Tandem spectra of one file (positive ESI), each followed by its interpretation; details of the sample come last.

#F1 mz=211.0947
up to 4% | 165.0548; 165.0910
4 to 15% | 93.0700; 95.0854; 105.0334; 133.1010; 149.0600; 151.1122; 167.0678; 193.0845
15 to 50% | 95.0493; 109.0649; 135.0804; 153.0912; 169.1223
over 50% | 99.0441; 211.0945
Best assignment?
Tentative composition C9H16NaO4+. Retention time: 114 s.
Annotated peaks: 211.0945 precursor; 193.0845 C9H14NaO3+ (H2O lost); 167.0678 C7H12NaO3+ (C2H4O lost); 153.0912 C9H13O2+ (H3NaO2 lost); 135.0804 C9H11O+ (H5NaO3 lost); 109.0649 C7H9O+; 105.0334 C7H5O+; 99.0441 C5H7O2+; 95.0854 C7H11+; 95.0493 C6H7O+; 93.0700 C7H9+

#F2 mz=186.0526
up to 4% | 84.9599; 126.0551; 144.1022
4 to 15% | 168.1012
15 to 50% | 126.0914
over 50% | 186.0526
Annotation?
Tentative composition C9H9NNaO2+. Another ion of the same compound would help confirm this. Retention time: 115 s.

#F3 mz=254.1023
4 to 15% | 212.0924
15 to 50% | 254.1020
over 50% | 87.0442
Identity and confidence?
C12H16NO5+; most likely C12H15NO5 as [M+H]+. No structure assigned. Retention time: 115 s.
Annotated peaks: 254.1020 precursor; 212.0924 C10H14NO4+ (C2H2O lost); 87.0442 C4H7O2+
Structure candidates for C12H15NO5 [M+H]+, most likely first: CC(=O)OCCn1cccc1C(=O)COC(C)=O: 26%; CC1(CC(O)c2ccc([N+](=O)[O-])cc2)OCCO1: 3%; other: 71%

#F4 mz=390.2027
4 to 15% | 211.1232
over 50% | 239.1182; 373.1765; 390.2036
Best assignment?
Tentative composition C20H28N3O5+. Retention time: 117 s.
Annotated peaks: 390.2036 precursor; 373.1765 C20H25N2O5+ (NH3 lost); 239.1182 C15H15N2O+; 211.1232 C14H15N2+

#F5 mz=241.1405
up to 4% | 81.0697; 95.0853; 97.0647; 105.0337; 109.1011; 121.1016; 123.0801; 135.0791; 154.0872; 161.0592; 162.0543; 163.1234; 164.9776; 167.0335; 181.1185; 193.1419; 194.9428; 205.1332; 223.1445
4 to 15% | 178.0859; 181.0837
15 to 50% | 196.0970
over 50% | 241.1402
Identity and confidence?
Not annotated. Retention time: 117 s.

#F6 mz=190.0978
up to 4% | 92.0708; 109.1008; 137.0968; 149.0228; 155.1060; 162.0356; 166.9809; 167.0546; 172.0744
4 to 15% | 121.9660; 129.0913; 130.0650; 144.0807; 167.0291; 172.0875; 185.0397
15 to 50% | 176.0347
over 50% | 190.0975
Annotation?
Precursor loses H2O to 172.0875. Fragments with one fitting formula: 144.0807 C10H10N+, 137.0968 C9H13O+, 130.0650 C9H8N+, 109.1008 C8H13+. Possible markers: 130.0650 (indole methylene). Retention time: 117 s.

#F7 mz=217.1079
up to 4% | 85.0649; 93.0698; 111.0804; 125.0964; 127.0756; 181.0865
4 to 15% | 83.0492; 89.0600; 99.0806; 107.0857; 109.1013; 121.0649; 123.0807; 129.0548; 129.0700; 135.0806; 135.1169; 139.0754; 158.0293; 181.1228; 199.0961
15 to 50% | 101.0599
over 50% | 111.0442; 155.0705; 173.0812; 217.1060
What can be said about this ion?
Tentatively Lactone G (AA-DEG), O=C1CCCCC(=O)OCCOCCO1 or a related isomer (C10H16O5, [M+H]+). Retention time: 118 s.
Annotated peaks: 217.1060 precursor; 199.0961 C10H15O4+ (H2O lost); 181.0865 C10H13O3+ (2 H2O lost); 173.0812 C8H13O4+ (C2H4O lost); 155.0705 C8H11O3+ (C2H6O2 lost); 139.0754 C8H11O2+ (C2H6O3 lost); 135.0806 C9H11O+ (CH6O4 lost); 129.0548 C6H9O3+ (C4H8O2 lost); 127.0756 C7H11O2+ (C3H6O3 lost); 125.0964 C8H13O+ (C2H4O4 lost); 123.0807 C8H11O+ (C2H6O4 lost); 121.0649 C8H9O+ (C2H8O4 lost); 111.0804 C7H11O+; 111.0442 C6H7O2+; 109.1013 C8H13+; 107.0857 C8H11+; 101.0599 C5H9O2+; 99.0806 C6H11O+; 93.0698 C7H9+; 89.0600 C4H9O2+; 85.0649 C5H9O+; 83.0492 C5H7O+
Structure candidates for C10H16O5 [M+H]+, most likely first: Lactone G (AA-DEG), O=C1CCCCC(=O)OCCOCCO1: 38%; other: 62%

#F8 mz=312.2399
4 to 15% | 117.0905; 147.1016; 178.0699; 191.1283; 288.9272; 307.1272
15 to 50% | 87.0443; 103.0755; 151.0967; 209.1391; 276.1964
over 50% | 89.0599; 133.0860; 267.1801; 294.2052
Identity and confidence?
C14H34NO6+; most likely C14H30O6 as [M+NH4]+. No structure assigned. Retention time: 118 s.
Annotated peaks: 267.1801 C12H27O6+ (C2H7N lost); 209.1391 C9H21O5+; 151.0967 C6H15O4+; 147.1016 C7H15O3+; 133.0860 C6H13O3+; 117.0905 C6H13O2+; 103.0755 C5H11O2+; 89.0599 C4H9O2+; 87.0443 C4H7O2+

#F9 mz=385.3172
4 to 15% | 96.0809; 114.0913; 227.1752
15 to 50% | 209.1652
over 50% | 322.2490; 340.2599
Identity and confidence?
Precursor loses C2H7N to 340.2599. Ranked ion formulas (unconfirmed): C20H41N4O3+ (92% of fragment height). Top candidate: [M+H]+ of C20H40N4O3. If C20H41N4O3+: fragments: 340.2599 C18H34N3O3+, 322.2490 C18H32N3O2+, 227.1752 C12H23N2O2+, 209.1652 C12H21N2O+, 114.0913 C6H12NO+, 96.0809 C6H10N+. Retention time: 119 s.

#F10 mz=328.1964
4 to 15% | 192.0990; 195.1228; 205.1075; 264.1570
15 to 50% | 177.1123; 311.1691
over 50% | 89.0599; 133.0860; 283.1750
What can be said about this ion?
[M+NH4]+ of C13H26O8, probably O=COCCOCCOCCOCCOCCOCCO. Likely class: Carboxylic acids and derivatives. Retention time: 120 s.
Annotated peaks: 311.1691 C13H27O8+ (NH3 lost); 283.1750 C12H27O7+ (CH3NO lost); 195.1228 C8H19O5+; 177.1123 C8H17O4+ (piece *CCOCCOCCOCCO); 133.0860 C6H13O3+ (piece *CCOCCOCCO); 89.0599 C4H9O2+ (piece *CCOCCO)
Structure candidates for C13H26O8 [M+NH4]+, most likely first: O=COCCOCCOCCOCCOCCOCCO: 73%; other: 27%

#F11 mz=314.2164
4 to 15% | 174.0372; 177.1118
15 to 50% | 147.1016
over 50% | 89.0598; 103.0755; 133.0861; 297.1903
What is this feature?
[M+NH4]+ of C13H28O7, probably hexaethylene glycol monomethyl ether, COCCOCCOCCOCCOCCOCCO. Likely class: Organooxygen compounds. Retention time: 121 s.
Annotated peaks: 297.1903 C13H29O7+ (NH3 lost); 147.1016 C7H15O3+ (piece *CCOCCOCCOC); 133.0861 C6H13O3+; 103.0755 C5H11O2+ (piece *CCOCCOC); 89.0598 C4H9O2+
Structure candidates for C13H28O7 [M+NH4]+, most likely first: hexaethylene glycol monomethyl ether, COCCOCCOCCOCCOCCOCCO: 80%; other: 20%

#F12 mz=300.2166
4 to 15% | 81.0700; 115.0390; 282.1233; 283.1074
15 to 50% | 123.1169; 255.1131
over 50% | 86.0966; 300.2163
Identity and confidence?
C16H30NO4+; most likely C16H29NO4 as [M+H]+. No structure assigned. Retention time: 121 s.
Annotated peaks: 300.2163 precursor; 123.1169 C9H15+; 115.0390 C5H7O3+; 86.0966 C5H12N+; 81.0700 C6H9+
Structure candidates for C16H29NO4 [M+H]+, most likely first: CCN1C(C)(C)CC(OC(=O)CCC(=O)OC)CC1(C)C: 31%; CCN1C(C)(C)CC(OC(=O)CCCC(=O)O)CC1(C)C (in silico): 10%; other: 59%

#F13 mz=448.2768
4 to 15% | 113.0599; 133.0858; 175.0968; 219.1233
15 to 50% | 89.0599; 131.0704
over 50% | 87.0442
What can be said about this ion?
Tentative composition C18H42NO11+. Retention time: 121 s.
Annotated peaks: 219.1233 C10H19O5+; 175.0968 C8H15O4+; 133.0858 C6H13O3+; 131.0704 C6H11O3+; 113.0599 C6H9O2+; 89.0599 C4H9O2+; 87.0442 C4H7O2+

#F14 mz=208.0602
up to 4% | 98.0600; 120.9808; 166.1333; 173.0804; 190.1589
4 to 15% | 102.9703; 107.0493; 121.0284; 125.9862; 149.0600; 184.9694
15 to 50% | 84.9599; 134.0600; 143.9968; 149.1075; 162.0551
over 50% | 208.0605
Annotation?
Reads as calcium adduct ion (CaC4H14N3O4+). Retention time: 121 s.

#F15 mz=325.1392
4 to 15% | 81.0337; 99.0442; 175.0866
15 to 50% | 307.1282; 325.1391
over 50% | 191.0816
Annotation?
[M+H]+ of C15H20N2O6, probably Quinoxalinedione + 2Methyl +, Cc1cc2[nH]c(=O)c(=O)n(CC(O)C(O)C(O)CO)c2cc1C. Likely class: Diazanaphthalenes. Retention time: 123 s.
Annotated peaks: 325.1391 precursor; 307.1282 C15H19N2O5+ (H2O lost); 191.0816 C10H11N2O2+ (piece *n1c(=O)c(=O)[nH]c2cc(C)c(C)cc21); 175.0866 C10H11N2O+; 99.0442 C5H7O2+; 81.0337 C5H5O+
Structure candidates for C15H20N2O6 [M+H]+, most likely first: Quinoxalinedione + 2Methyl +, Cc1cc2[nH]c(=O)c(=O)n(CC(O)C(O)C(O)CO)c2cc1C: 84%; other: 16%

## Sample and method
Species: Amycolatopsis
Acquired on: Q-Exactive
Preparation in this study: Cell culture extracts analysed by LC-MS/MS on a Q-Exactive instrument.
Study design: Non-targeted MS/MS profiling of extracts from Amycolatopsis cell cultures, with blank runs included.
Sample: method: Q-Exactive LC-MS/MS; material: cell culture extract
Study: Amycolatopsis Extracts
